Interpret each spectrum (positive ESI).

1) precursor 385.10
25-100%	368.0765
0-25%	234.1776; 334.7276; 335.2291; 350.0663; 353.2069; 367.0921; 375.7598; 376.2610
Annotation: Formula: undetermined. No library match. RT = 3043 s

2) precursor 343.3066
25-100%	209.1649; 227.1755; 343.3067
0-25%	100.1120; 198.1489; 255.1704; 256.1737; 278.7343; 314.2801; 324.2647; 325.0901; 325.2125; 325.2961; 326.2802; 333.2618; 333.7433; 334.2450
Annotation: Formula: undetermined. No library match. RT = 3047 s

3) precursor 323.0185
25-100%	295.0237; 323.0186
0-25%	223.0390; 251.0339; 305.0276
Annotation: Formula: undetermined. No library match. RT = 3076 s

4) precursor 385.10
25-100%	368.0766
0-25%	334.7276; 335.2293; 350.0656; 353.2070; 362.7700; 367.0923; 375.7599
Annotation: Formula: undetermined. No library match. RT = 3081 s

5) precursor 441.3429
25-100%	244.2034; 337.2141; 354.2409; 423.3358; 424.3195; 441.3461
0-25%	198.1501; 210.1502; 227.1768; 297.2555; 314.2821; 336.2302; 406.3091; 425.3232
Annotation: Formula: undetermined. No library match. RT = 3083 s

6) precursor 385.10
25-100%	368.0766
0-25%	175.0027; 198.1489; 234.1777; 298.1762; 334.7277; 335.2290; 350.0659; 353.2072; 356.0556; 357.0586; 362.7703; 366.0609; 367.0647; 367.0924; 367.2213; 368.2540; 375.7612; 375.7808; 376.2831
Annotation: Formula: undetermined. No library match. RT = 3130 s

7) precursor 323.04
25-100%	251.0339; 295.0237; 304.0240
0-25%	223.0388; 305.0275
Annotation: Formula: undetermined. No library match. RT = 3133 s

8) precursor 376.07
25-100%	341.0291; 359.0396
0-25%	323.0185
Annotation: Formula: undetermined. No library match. RT = 3176 s

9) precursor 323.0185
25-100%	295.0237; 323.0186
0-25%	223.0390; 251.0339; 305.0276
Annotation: Formula: undetermined. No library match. RT = 3178 s

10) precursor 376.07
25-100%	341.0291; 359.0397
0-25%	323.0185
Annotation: Formula: undetermined. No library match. RT = 3247 s

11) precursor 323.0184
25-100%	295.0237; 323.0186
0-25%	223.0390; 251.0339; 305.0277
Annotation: Formula: undetermined. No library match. RT = 3282 s

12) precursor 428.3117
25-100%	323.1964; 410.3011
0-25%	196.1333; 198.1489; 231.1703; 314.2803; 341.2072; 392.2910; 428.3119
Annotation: Formula: undetermined. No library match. RT = 3291 s

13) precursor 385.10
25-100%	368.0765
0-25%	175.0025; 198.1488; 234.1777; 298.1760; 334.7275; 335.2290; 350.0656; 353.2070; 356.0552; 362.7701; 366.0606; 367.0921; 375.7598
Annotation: Formula: undetermined. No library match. RT = 3298 s

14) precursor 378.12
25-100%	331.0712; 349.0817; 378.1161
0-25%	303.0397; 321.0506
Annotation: Formula: undetermined. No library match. RT = 3299 s

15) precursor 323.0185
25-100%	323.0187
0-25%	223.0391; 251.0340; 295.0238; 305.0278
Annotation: Formula: undetermined. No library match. RT = 3314 s

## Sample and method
Source given for the study: environmental samples
Mass spectrometer: LTQ Orbitrap Velos Pro
Preparation in this study: Filtered stream water, nano-HPLC on in-house C18 column (ACN/water/formic acid gradient), LTQ Orbitrap Velos Pro, positive ESI, data-dependent top 5 CID MS2.
Sample: time: day 14; health: hydraulic fracturing unimpacted; setting: East Elk stream; microcosm type: abiotic; treatment: DBNPA biocide; material: stream water
Study: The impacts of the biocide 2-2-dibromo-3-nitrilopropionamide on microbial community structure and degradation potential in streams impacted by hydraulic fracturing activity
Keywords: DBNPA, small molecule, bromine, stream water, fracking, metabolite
